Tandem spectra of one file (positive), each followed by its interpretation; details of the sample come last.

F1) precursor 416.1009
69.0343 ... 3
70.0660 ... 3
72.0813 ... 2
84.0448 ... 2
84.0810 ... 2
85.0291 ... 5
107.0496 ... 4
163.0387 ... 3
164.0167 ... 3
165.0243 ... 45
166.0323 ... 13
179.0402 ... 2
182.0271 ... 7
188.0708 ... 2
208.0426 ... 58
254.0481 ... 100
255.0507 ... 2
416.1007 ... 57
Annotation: Neutral losses: C6H10O5 to 254.0481. Tentative formulas, best first: C17H22NO9S+ (score 0.86, explains 84%). If C17H22NO9S+: fragments: 254.0481 C11H12NO4S+, 208.0426 C10H10NO2S+, 182.0271 C8H8NO2S+, 166.0323 C8H8NOS+, 85.0291 C4H5O2+. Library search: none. Energy setting: 27.5.

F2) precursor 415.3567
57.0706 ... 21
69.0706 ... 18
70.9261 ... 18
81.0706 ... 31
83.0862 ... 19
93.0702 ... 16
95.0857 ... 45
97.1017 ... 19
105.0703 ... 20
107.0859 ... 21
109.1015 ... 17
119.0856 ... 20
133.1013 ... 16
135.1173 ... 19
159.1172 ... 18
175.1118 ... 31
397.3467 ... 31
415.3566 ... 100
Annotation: Likely formula C28H46O2 ([M+H]+, ion C28H47O2+). Class: Steroids and steroid derivatives. Estimated probability 0.83. Energy setting: 27.5.
Ranked candidates for C28H46O2 [M+H]+: 7-Ketocampesterol, CC(C)C(C)CCC(C)C1CCC2C3C(=O)C=C4CC(O)CCC4(C)C3CCC12C (0.12); CC(C)C(C)CCC(C)C1CCC2C3C(C=O)=C4CC(O)CCC4(C)C3CCC12C (0.10); 5a-Campestan-3,6-dion, CC(C)C(C)CCC(C)C1CCC2C3CC(=O)C4CC(=O)CCC4(C)C3CCC12C (0.04); CCC(CCCC1CCC2C3C(=O)C=C4CC(O)CCC4(C)C3CCC12C)C(C)C (0.04); CC(CCCC(C)(C)C)C1CCC2C3C(=O)C=C4CC(O)CCC4(C)C3CCC12C (0.03); not listed (0.67)
Fragment ions: 57.0706 = C4H9+; 69.0706 = C5H9+; 81.0706 = C6H9+; 83.0862 = C6H11+; 93.0702 = C7H9+; 95.0857 = C7H11+; 97.1017 = C7H13+; 105.0703 = C8H9+; 107.0859 = C8H11+; 109.1015 = C8H13+; 119.0856 = C9H11+; 133.1013 = C10H13+; 135.1173 = C10H15+; 159.1172 = C12H15+; 175.1118 = C12H15O+; 397.3467 = C28H45O+ loss of H2O; 415.3566 = precursor

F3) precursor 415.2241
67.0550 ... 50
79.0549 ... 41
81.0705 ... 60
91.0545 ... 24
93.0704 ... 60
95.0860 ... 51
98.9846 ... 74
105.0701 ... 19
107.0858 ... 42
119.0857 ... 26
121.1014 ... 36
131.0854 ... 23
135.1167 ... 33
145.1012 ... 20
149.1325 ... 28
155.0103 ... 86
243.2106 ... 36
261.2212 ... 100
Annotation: Tentative formulas, best first: C21H36O6P+ (score 0.76, explains 89%); C26H32NaO3+ (score 0.10, explains 89%). If right, neutral C21H35O6P, [M+H]+. If C21H36O6P+: main product ions: 261.2212 C18H29O+, 243.2106 C18H27+, 155.0103 C3H8O5P+, 149.1325 C11H17+, 145.1012 C11H13+, 135.1167 C10H15+, 131.0854 C10H11+, 121.1014 C9H13+, 119.0857 C9H11+, 107.0858 C8H11+, 105.0701 C8H9+, 98.9846 H4O4P+, 95.0860 C7H11+, 93.0704 C7H9+, 91.0545 C7H7+, 81.0705 C6H9+, 79.0549 C6H7+, 67.0550 C5H7+. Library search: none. Energy setting: 27.5.

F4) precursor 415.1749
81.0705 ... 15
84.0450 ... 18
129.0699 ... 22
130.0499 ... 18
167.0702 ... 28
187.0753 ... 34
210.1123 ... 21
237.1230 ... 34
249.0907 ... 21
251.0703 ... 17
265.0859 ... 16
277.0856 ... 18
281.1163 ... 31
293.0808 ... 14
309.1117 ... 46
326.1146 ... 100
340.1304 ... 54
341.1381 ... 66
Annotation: Low-mass fragments fit 130.0499 C5H8NO3+, 129.0699 C10H9+, 84.0450 C4H6NO+, 81.0705 C6H9+. Commonly read as 84.0450 (glutamate or glutamine fragment), though other structures fit. Formula: undetermined. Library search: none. Energy setting: 27.5.

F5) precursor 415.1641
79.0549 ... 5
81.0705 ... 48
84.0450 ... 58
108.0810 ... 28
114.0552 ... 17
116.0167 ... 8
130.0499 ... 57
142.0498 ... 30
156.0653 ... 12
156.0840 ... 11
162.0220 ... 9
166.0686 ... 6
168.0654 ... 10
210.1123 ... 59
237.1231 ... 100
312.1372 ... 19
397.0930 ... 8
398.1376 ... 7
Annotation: Tentative composition C17H27N4O6S+. Estimated probability 0.63. Energy setting: 27.5.
Fragment ions: 79.0549 = C6H7+; 81.0705 = C6H9+; 84.0450 = C4H6NO+; 108.0810 = C7H10N+; 114.0552 = C5H8NO2+; 116.0167 = C4H6NOS+; 130.0499 = C5H8NO3+; 142.0498 = C6H8NO3+; 156.0653 = C7H10NO3+; 156.0840 = C8H14NS+; 162.0220 = C5H8NO3S+; 166.0686 = C9H12NS+; 168.0654 = C8H10NO3+; 210.1123 = C11H16NO3+; 237.1231 = C12H17N2O3+

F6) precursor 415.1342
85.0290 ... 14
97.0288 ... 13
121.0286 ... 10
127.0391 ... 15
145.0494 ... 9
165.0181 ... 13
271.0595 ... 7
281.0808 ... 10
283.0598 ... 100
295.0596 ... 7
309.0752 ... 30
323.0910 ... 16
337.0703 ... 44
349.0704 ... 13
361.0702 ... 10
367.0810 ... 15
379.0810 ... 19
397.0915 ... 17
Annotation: Low-mass fragments fit 127.0391 C6H7O3+, 97.0288 C5H5O2+, 85.0290 C4H5O2+. Formula: undetermined. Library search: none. Energy setting: 27.5.

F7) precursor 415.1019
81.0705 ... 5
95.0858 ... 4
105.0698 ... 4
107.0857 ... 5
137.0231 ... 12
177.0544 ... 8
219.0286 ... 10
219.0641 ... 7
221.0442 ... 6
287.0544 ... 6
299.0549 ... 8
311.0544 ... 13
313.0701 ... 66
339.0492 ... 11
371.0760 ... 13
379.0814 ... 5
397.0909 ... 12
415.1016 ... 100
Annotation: Composition C21H19O9+; not identified further. Energy setting: 27.5.

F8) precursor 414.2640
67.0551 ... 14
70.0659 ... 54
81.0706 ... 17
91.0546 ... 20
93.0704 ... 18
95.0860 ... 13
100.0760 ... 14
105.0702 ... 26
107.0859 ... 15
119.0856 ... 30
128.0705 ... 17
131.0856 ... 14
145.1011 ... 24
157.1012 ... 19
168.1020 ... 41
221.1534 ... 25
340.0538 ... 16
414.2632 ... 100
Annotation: Likely formula C25H35NO4 ([M+H]+, ion C25H36NO4+). Estimated probability 0.74. Energy setting: 27.5.
Fragment ions: 67.0551 = C5H7+; 70.0659 = C4H8N+; 81.0706 = C6H9+; 91.0546 = C7H7+; 93.0704 = C7H9+; 95.0860 = C7H11+; 100.0760 = C5H10NO+; 105.0702 = C8H9+; 107.0859 = C8H11+; 119.0856 = C9H11+; 128.0705 = C6H10NO2+; 131.0856 = C10H11+; 145.1011 = C11H13+; 157.1012 = C12H13+; 168.1020 = C9H14NO2+; 221.1534 = C14H21O2+; 414.2632 = precursor

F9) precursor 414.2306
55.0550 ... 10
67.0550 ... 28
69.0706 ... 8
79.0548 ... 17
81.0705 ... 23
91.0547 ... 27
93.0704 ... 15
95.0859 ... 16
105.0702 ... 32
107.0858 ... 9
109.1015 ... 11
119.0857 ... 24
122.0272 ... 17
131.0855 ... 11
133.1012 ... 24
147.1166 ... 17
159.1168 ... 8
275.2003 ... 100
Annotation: Likely formula C21H35NO5S ([M+H]+, ion C21H36NO5S+). Estimated probability 0.70. Energy setting: 27.5.
Fragment ions: 55.0550 = C4H7+; 67.0550 = C5H7+; 69.0706 = C5H9+; 79.0548 = C6H7+; 81.0705 = C6H9+; 91.0547 = C7H7+; 93.0704 = C7H9+; 95.0859 = C7H11+; 105.0702 = C8H9+; 107.0858 = C8H11+; 109.1015 = C8H13+; 119.0857 = C9H11+; 122.0272 = C3H8NO2S+; 131.0855 = C10H11+; 133.1012 = C10H13+; 147.1166 = C11H15+; 159.1168 = C12H15+; 275.2003 = C18H27O2+

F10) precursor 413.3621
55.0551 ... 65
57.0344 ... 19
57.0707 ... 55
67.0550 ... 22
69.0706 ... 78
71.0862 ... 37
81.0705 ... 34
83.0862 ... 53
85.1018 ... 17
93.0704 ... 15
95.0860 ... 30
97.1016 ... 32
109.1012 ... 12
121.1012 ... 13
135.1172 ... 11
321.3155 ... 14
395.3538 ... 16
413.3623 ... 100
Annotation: Composition C25H49O4+; not identified further. Estimated probability 1.00. Energy setting: 27.5.
Fragment ions: 55.0551 = C4H7+; 57.0344 = C3H5O+; 57.0707 = C4H9+; 67.0550 = C5H7+; 69.0706 = C5H9+; 71.0862 = C5H11+; 81.0705 = C6H9+; 83.0862 = C6H11+; 85.1018 = C6H13+; 93.0704 = C7H9+; 95.0860 = C7H11+; 97.1016 = C7H13+; 109.1012 = C8H13+; 121.1012 = C9H13+; 135.1172 = C10H15+; 321.3155 = C22H41O+ loss of C3H8O3; 395.3538 = C25H47O3+ loss of H2O; 413.3623 = precursor

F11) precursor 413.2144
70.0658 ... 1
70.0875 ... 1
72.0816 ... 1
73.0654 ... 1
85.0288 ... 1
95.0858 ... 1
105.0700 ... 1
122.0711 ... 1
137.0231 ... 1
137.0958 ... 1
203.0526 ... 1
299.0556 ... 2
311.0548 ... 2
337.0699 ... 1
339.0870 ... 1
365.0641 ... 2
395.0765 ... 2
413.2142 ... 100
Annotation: Low-mass fragments fit 122.0711 C6H8N3+, 105.0700 C8H9+, 95.0858 C7H11+, 85.0288 C4H5O2+, 73.0654 C4H9O+. Formula: undetermined. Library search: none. Energy setting: 27.5.

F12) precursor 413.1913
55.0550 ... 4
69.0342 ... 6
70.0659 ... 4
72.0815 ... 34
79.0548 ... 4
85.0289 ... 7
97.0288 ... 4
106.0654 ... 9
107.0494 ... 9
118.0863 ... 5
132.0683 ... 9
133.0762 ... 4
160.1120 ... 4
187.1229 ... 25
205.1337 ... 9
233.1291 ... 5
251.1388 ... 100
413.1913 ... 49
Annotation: Neutral losses: C6H10O5 to 251.1388. Low-mass fragments fit 107.0494 C7H7O+, 106.0654 C7H8N+, 85.0289 C4H5O2+. Formula: undetermined. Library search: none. Energy setting: 27.5.

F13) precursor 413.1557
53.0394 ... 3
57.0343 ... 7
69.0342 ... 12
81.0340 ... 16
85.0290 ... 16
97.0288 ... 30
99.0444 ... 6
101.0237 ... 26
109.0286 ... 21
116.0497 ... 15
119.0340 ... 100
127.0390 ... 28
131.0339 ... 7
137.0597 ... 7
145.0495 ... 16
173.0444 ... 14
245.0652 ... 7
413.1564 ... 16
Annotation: Low-mass fragments fit 131.0339 C5H7O4+, 127.0390 C6H7O3+, 119.0340 C4H7O4+, 116.0497 C8H6N+, 109.0286 C6H5O2+, 101.0237 C4H5O3+, 99.0444 C5H7O2+, 97.0288 C5H5O2+, 85.0290 C4H5O2+, 81.0340 C5H5O+. Tentative formulas, best first: C18H25N2O9+ (score 0.20, explains 79%). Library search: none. Energy setting: 27.5.

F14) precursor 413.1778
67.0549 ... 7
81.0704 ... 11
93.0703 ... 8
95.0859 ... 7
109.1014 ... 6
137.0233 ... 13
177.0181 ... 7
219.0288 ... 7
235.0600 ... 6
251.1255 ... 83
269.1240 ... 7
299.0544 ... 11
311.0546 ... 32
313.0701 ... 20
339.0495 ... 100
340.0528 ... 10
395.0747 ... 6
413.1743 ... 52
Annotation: Neutral losses: C6H10O5 to 251.1255. Low-mass fragments fit 137.0233 C7H5O3+, 109.1014 C8H13+, 95.0859 C7H11+, 93.0703 C7H9+, 81.0704 C6H9+. Formula: undetermined. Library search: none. Energy setting: 27.5.

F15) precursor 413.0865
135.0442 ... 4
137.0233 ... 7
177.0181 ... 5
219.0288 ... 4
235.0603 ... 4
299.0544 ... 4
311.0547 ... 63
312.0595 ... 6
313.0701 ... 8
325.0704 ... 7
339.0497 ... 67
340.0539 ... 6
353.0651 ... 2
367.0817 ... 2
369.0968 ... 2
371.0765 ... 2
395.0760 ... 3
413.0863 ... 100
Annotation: Likely formula C21H16O9 ([M+H]+, ion C21H17O9+). Estimated probability 0.75. Energy setting: 27.5.
Fragment ions: 135.0442 = C8H7O2+; 137.0233 = C7H5O3+; 177.0181 = C9H5O4+; 219.0288 = C11H7O5+; 235.0603 = C12H11O5+; 311.0547 = C17H11O6+; 325.0704 = C18H13O6+ loss of C3H4O3; 339.0497 = C18H11O7+ loss of C3H6O2; 395.0760 = C21H15O8+ loss of H2O; 413.0863 = precursor

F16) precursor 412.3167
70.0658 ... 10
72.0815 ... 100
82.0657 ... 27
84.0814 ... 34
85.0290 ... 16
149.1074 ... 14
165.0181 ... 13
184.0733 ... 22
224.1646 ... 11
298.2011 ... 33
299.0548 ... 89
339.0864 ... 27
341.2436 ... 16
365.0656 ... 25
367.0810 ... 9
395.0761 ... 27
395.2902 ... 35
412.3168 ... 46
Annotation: Neutral losses: NH3 to 395.2902. Low-mass fragments fit 165.0181 C8H5O4+, 149.1074 C9H13N2+, 85.0290 C4H5O2+, 84.0814 C5H10N+, 82.0657 C5H8N+. Commonly read as 84.0814 (lysine or pipecolate immonium), though other structures fit. Formula: undetermined. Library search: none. Energy setting: 27.5.

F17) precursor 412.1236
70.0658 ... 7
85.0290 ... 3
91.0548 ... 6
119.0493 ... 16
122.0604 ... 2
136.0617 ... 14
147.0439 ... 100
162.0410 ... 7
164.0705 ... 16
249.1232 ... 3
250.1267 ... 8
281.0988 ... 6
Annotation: Tentative composition C18H22NO10+. Estimated probability 0.57. Energy setting: 27.5.
Fragment ions: 70.0658 = C4H8N+; 91.0548 = C7H7+; 119.0493 = C8H7O+; 136.0617 = C4H10NO4+; 147.0439 = C9H7O2+; 162.0410 = C5H8NO5+; 164.0705 = C9H10NO2+

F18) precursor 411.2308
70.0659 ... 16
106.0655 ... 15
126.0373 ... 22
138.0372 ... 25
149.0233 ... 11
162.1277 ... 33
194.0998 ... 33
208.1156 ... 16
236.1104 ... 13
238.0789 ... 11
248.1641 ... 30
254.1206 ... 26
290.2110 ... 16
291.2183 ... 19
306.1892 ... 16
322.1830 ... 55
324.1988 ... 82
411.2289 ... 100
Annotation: Low-mass fragments fit 162.1277 C11H16N+, 149.0233 C8H5O3+, 106.0655 C7H8N+. Formula: undetermined. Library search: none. Energy setting: 27.5.

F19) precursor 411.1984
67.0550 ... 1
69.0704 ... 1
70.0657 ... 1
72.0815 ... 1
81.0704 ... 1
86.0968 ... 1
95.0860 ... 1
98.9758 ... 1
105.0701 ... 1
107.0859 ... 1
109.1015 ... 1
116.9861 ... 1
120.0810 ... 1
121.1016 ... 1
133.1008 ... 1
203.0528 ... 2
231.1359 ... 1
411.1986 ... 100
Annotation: Neutral losses: C6H12O6 to 231.1359. Low-mass fragments fit 121.1016 C9H13+, 120.0810 C8H10N+, 109.1015 C8H13+, 107.0859 C8H11+, 105.0701 C8H9+, 95.0860 C7H11+, 86.0968 C5H12N+, 81.0704 C6H9+, 70.0657 C4H8N+, 69.0704 C5H9+. Commonly read as 120.0810 (phenylalanine immonium), 86.0968 (leucine or isoleucine immonium), 70.0657 (proline immonium), though other structures fit. Formula: undetermined. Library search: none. Energy setting: 27.5.

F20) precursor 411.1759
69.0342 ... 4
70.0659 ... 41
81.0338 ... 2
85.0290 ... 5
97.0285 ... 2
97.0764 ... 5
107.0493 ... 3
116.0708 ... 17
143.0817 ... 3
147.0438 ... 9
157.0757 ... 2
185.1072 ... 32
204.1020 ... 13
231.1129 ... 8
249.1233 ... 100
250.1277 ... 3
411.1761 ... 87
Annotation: Neutral losses: C6H10O5 to 249.1233. Low-mass fragments fit 116.0708 C5H10NO2+. Formula: undetermined. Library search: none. Energy setting: 27.5.

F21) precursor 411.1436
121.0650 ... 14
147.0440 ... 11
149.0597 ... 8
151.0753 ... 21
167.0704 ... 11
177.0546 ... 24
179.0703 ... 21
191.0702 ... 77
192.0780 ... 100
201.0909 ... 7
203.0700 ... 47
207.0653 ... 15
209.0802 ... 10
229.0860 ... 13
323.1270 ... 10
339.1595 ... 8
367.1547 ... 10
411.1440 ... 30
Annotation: Likely formula C23H22O7 ([M+H]+, ion C23H23O7+). Estimated probability 0.84. Energy setting: 27.5.
Fragment ions: 121.0650 = C8H9O+; 147.0440 = C9H7O2+; 149.0597 = C9H9O2+; 151.0753 = C9H11O2+; 167.0704 = C9H11O3+; 177.0546 = C10H9O3+; 179.0703 = C10H11O3+; 191.0702 = C11H11O3+; 192.0780 = C11H12O3+•; 201.0909 = C13H13O2+; 203.0700 = C12H11O3+; 207.0653 = C11H11O4+; 229.0860 = C14H13O3+; 339.1595 = C21H23O4+ loss of C2O3; 367.1547 = C22H23O5+ loss of CO2; 411.1440 = precursor

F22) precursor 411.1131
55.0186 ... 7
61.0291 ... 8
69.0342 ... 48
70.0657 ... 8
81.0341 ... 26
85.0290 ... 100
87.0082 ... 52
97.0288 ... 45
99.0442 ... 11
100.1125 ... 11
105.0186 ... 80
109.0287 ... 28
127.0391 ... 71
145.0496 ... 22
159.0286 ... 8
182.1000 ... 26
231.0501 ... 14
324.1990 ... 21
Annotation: Tentative composition C15H23O13+. Estimated probability 0.80. Energy setting: 27.5.
Ranked candidates for C15H24O14 [M+H-H2O]+: O=C(O)CC(=O)OCC1OC(OC2C(CO)OC(O)C(O)C2O)C(O)C(O)C1O (in silico) (0.11); O=C(O)CC(=O)OCC1OC(OCC2OC(O)C(O)C(O)C2O)C(O)C(O)C1O (in silico) (0.06); not listed (0.83)
Fragment ions: 55.0186 = C3H3O+; 61.0291 = C2H5O2+; 69.0342 = C4H5O+; 81.0341 = C5H5O+; 85.0290 = C4H5O2+; 87.0082 = C3H3O3+; 97.0288 = C5H5O2+; 99.0442 = C5H7O2+; 105.0186 = C3H5O4+; 109.0287 = C6H5O2+; 127.0391 = C6H7O3+; 145.0496 = C6H9O4+; 159.0286 = C6H7O5+; 231.0501 = C9H11O7+

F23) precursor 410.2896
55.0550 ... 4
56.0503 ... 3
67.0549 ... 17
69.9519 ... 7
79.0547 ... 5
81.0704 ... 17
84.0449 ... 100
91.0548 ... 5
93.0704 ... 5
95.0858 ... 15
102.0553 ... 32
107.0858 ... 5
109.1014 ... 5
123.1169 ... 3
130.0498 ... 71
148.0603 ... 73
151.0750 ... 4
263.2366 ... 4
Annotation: Likely formula C23H39NO5 ([M+H]+, ion C23H40NO5+). Class: Carboxylic acids and derivatives. Estimated probability 0.97. Energy setting: 27.5.
Fragment ions: 55.0550 = C4H7+; 67.0549 = C5H7+; 79.0547 = C6H7+; 81.0704 = C6H9+; 84.0449 = C4H6NO+; 91.0548 = C7H7+; 93.0704 = C7H9+; 95.0858 = C7H11+; 102.0553 = C4H8NO2+; 107.0858 = C8H11+; 109.1014 = C8H13+; 130.0498 = C5H8NO3+; 148.0603 = C5H10NO4+; 151.0750 = C9H11O2+

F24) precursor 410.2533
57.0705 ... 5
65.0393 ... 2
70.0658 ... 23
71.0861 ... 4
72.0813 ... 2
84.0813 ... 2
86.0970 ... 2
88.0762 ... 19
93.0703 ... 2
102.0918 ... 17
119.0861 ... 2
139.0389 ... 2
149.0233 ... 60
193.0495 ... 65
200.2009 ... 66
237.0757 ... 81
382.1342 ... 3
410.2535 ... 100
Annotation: Likely formula C22H35NO6 ([M+H]+, ion C22H36NO6+). Estimated probability 0.74. Energy setting: 27.5.
Ranked candidates for C22H35NO6 [M+H]+: CCCCCCCCN(CCO)CCOC(=O)c1ccc(C(=O)OCCO)cc1 (in silico) (0.16); not listed (0.84)
Fragment ions: 57.0705 = C4H9+; 70.0658 = C4H8N+; 71.0861 = C5H11+; 88.0762 = C4H10NO+; 102.0918 = C5H12NO+; 149.0233 = C8H5O3+; 193.0495 = C10H9O4+; 200.2009 = C12H26NO+; 237.0757 = C12H13O5+; 410.2535 = precursor

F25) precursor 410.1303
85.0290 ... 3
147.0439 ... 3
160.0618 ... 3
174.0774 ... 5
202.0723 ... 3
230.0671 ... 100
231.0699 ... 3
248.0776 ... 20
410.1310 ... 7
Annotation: Likely formula C16H19N5O8 ([M+H]+, ion C16H20N5O8+). Estimated probability 0.85. Energy setting: 27.5.
Fragment ions: 230.0671 = C10H8N5O2+; 410.1310 = precursor

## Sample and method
Study organism: Passiflora edulis
Mass spectrometer: Q Exactive
Data set: Reference metabolome of Passiflora edulis, several tissues, redundant spectra removed
